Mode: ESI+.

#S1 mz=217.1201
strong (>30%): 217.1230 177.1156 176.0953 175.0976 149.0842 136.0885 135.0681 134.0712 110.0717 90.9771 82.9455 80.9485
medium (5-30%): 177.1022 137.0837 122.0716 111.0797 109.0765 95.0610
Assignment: Low-mass fragments fit 134.0712 C7H8N3+, 109.0765 C6H9N2+, 95.0610 C5H7N2+. Observed at 7.1 min.

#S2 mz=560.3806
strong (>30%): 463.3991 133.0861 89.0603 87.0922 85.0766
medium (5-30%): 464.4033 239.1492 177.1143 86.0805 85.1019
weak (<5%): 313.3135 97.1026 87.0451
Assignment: Tentatively CCCCCCCCCCCCCCCCOCCOCCOCCOCCOCCOS(=O)(=O)O or a related isomer (C26H54O9S, [M+NH4]+). Class: Organic sulfuric acids and derivatives. Observed at 6.6 min.
Ranked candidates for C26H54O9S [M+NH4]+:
  0.54 CCCCCCCCCCCCCCCCOCCOCCOCCOCCOCCOS(=O)(=O)O
  0.05 CCCCCCCCC(CCCCCC)COCCOCCOCCOCCOCCOS(=O)(=O)O
  0.41 something else
Peak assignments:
  463.3991 = C26H55O6+ (H3NO3S lost)
  239.1492 = C10H23O6+
  177.1143 = C11H15NO+•
  133.0861 = C6H13O3+
  89.0603 = C4H9O2+
  87.0451 = C4H7O2+
  85.1019 = C6H13+

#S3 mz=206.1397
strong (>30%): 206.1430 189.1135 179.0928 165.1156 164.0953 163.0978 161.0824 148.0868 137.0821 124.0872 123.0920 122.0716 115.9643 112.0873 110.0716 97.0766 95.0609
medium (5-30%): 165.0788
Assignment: Losses from the precursor: NH3 to 189.1135, C2H7N to 161.0824. Low-mass fragments fit 148.0868 C8H10N3+, 124.0872 C6H10N3+, 123.0920 C7H11N2+, 122.0716 C6H8N3+, 97.0766 C5H9N2+, 95.0609 C5H7N2+. Observed at 6.7 min.

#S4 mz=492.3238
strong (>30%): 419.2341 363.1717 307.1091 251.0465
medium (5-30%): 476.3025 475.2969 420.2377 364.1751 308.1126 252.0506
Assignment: [M+NH4]+ of C28H43O4P; best candidate, uncertain: bis(2,4-ditert-butylphenyl) hydrogen phosphate, CC(C)(C)c1ccc(OP(=O)(O)Oc2ccc(C(C)(C)C)cc2C(C)(C)C)c(C(C)(C)C)c1. Class: Organic phosphoric acids and derivatives. Observed at 6.6 min.
Ranked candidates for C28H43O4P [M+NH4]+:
  0.64 bis(2,4-ditert-butylphenyl) hydrogen phosphate, CC(C)(C)c1ccc(OP(=O)(O)Oc2ccc(C(C)(C)C)cc2C(C)(C)C)c(C(C)(C)C)c1
  0.04 bis(2,6-ditert-butylphenyl) hydrogen phosphate, CC(C)(C)c1cccc(C(C)(C)C)c1OP(=O)(O)Oc1c(C(C)(C)C)cccc1C(C)(C)C
  0.03 bis(3,5-ditert-butylphenyl) hydrogen phosphate, CC(C)(C)c1cc(OP(=O)(O)Oc2cc(C(C)(C)C)cc(C(C)(C)C)c2)cc(C(C)(C)C)c1
  0.29 something else
Peak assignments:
  475.2969 = C28H44O4P+ (NH3 lost)
  419.2341 = C24H36O4P+ (C4H11N lost)
  363.1717 = C20H28O4P+
  307.1091 = C16H20O4P+
  251.0465 = C12H12O4P+

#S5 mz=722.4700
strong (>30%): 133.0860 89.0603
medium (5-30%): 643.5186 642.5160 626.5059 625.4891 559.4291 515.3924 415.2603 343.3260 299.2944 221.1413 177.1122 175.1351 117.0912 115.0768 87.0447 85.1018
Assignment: Losses from the precursor: SO3 to 642.5160. Low-mass fragments fit 117.0912 C6H13O2+, 89.0603 C4H9O2+, 87.0447 C4H7O2+, 85.1018 C6H13+. Observed at 6.4 min.

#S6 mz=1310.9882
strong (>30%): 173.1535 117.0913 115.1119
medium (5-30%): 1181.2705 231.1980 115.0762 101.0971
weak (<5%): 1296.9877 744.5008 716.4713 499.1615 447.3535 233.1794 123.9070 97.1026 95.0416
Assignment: Low-mass fragments fit 117.0913 C6H13O2+, 115.0762 C6H11O2+, 101.0971 C6H13O+. Observed at 7.0 min.

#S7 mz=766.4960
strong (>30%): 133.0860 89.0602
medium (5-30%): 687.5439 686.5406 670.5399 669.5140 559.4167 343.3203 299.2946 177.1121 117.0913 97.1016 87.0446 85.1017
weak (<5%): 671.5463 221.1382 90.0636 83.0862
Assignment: Losses from the precursor: SO3 to 686.5406. Low-mass fragments fit 117.0913 C6H13O2+, 97.1016 C7H13+, 89.0602 C4H9O2+, 87.0446 C4H7O2+, 85.1017 C6H13+. Observed at 6.3 min.

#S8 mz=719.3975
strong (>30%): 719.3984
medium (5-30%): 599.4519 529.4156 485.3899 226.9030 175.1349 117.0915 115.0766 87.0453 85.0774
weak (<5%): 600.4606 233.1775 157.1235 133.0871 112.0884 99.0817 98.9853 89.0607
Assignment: Low-mass fragments fit 157.1235 C9H17O2+, 133.0871 C6H13O3+, 117.0915 C6H13O2+, 89.0607 C4H9O2+. Observed at 6.6 min.

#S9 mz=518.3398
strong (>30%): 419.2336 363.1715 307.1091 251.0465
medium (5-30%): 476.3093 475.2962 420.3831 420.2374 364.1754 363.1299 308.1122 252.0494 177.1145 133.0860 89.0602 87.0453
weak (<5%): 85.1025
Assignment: Tentative composition C30H49NO4P+. Observed at 6.5 min.
Peak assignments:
  475.2962 = C28H44O4P+ (C2H5N lost)
  419.2336 = C24H36O4P+ (C6H13N lost)
  363.1715 = C20H28O4P+
  307.1091 = C16H20O4P+
  251.0465 = C12H12O4P+

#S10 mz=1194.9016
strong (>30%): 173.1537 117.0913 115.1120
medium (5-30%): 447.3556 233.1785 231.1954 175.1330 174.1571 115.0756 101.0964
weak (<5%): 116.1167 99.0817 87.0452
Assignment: Low-mass fragments fit 117.0913 C6H13O2+, 115.1120 C7H15O+, 115.0756 C6H11O2+, 101.0964 C6H13O+. Observed at 6.6 min.

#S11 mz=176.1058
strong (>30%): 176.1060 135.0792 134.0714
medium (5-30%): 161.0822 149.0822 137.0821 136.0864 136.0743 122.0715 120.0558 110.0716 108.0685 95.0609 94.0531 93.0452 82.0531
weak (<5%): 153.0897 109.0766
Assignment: Low-mass fragments fit 136.0864 C7H10N3+, 134.0714 C7H8N3+, 122.0715 C6H8N3+, 120.0558 C6H6N3+, 110.0716 C5H8N3+. Observed at 7.2 min.

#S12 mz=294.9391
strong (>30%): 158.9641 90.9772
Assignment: Reads as inorganic or metal-containing ion. Observed at 7.2 min.

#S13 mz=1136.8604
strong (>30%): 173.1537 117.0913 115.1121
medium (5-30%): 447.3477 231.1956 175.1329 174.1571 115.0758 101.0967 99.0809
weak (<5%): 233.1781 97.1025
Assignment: Low-mass fragments fit 117.0913 C6H13O2+, 115.1121 C7H15O+, 115.0758 C6H11O2+, 101.0967 C6H13O+, 99.0809 C6H11O+. Observed at 6.4 min.

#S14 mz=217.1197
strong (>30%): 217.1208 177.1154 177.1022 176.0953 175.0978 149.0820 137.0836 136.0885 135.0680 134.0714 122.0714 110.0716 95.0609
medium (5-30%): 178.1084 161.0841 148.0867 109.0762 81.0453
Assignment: Tentative composition C10H13N6+. The call may need more than this one scan. Observed at 6.6 min.
Peak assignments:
  217.1208 = C10H13N6+ (precursor)
  178.1084 = C8H12N5+ (C2HN lost)
  177.1022 = C8H11N5+•
  175.0978 = C9H11N4+ (CH2N2 lost)
  149.0820 = C7H9N4+ (C3H4N2 lost)
  148.0867 = C8H10N3+ (C2H3N3 lost)
  134.0714 = C7H8N3+ (C3H5N3 lost)
  122.0714 = C6H8N3+ (C4H5N3 lost)
  110.0716 = C5H8N3+
  109.0762 = C6H9N2+
  95.0609 = C5H7N2+
  81.0453 = C4H5N2+

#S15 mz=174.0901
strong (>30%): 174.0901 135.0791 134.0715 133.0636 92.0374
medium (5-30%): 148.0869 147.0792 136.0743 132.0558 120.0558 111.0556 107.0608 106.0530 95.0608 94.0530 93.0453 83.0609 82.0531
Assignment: Low-mass fragments fit 134.0715 C7H8N3+, 132.0558 C7H6N3+, 120.0558 C6H6N3+, 107.0608 C6H7N2+. Observed at 7.0 min.

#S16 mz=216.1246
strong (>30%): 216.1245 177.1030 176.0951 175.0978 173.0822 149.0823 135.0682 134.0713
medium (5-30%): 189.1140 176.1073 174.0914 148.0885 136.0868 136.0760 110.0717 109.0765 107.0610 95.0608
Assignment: Tentative composition C11H14N5+. The call may need more than this one scan. Observed at 6.9 min.
Peak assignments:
  216.1245 = C11H14N5+ (precursor)
  189.1140 = C10H13N4+ (HCN lost)
  175.0978 = C9H11N4+ (C2H3N lost)
  174.0914 = C9H10N4+•
  173.0822 = C9H9N4+ (C2H5N lost)
  149.0823 = C7H9N4+ (C4H5N lost)
  136.0868 = C7H10N3+ (C4H4N2 lost)
  134.0713 = C7H8N3+ (C4H6N2 lost)
  110.0717 = C5H8N3+
  109.0765 = C6H9N2+
  107.0610 = C6H7N2+
  95.0608 = C5H7N2+

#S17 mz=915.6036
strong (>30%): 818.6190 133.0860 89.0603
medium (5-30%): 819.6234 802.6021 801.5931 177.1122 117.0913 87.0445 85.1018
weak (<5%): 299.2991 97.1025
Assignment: Low-mass fragments fit 117.0913 C6H13O2+, 89.0603 C4H9O2+, 87.0445 C4H7O2+, 85.1018 C6H13+. Observed at 6.3 min.

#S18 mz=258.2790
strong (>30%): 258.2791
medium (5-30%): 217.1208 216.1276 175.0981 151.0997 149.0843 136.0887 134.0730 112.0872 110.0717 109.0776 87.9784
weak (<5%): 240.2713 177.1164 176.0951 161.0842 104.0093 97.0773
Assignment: Unassigned. Observed at 7.2 min.

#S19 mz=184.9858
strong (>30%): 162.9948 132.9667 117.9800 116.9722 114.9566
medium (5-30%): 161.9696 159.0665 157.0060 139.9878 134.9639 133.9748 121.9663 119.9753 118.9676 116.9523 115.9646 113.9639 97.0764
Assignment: Reads as inorganic or metal-containing ion. Observed at 6.9 min.

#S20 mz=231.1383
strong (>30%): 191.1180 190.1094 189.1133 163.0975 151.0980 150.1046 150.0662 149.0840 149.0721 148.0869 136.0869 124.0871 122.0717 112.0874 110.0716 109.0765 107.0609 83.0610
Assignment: Low-mass fragments fit 124.0871 C6H10N3+, 109.0765 C6H9N2+, 83.0610 C4H7N2+. Observed at 7.1 min.

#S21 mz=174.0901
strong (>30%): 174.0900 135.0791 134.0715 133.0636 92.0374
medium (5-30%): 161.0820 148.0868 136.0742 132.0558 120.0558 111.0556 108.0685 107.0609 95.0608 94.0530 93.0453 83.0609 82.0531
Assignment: Low-mass fragments fit 134.0715 C7H8N3+, 132.0558 C7H6N3+, 120.0558 C6H6N3+, 107.0609 C6H7N2+. Observed at 6.6 min.

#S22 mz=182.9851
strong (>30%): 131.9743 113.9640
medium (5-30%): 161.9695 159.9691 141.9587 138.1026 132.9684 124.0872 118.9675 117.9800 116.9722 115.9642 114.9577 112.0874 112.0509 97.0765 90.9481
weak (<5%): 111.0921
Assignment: Reads as inorganic or metal-containing ion. Observed at 6.6 min.

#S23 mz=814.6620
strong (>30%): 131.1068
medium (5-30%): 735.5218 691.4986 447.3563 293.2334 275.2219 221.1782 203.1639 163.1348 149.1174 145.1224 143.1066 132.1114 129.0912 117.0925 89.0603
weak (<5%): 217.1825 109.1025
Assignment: Tentatively CCCCCCCCCCCCCCCCCCOCCOCCOCCCCCOCCOCCOCCOCCOCCOCCOCCOCCO or a related isomer (C43H88O12, [M+NH4]+). This scan alone may not settle the call. Observed at 6.5 min.
Peak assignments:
  293.2334 = C15H33O5+
  275.2219 = C15H31O4+
  203.1639 = C11H23O3+
  149.1174 = C7H17O3+
  145.1224 = C8H17O2+
  143.1066 = C8H15O2+
  131.1068 = C7H15O2+
  129.0912 = C7H13O2+

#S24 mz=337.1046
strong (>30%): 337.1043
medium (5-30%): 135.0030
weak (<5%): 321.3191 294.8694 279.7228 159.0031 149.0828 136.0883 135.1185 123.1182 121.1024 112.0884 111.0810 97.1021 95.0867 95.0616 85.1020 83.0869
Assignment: Tentative composition C18H18NaO5+. This scan alone may not settle the call. Observed at 7.1 min.

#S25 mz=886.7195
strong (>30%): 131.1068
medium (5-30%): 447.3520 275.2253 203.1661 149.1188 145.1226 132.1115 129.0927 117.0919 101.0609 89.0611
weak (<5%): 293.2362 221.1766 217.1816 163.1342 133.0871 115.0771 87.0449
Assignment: Low-mass fragments fit 145.1226 C8H17O2+, 117.0919 C6H13O2+. Observed at 6.8 min.

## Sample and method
Sample origin: Homo sapiens
MS platform: Q Exactive
Preparation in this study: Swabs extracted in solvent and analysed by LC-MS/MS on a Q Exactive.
This injection: material: skin swab; area: left
Project: MS Group 3 through 3
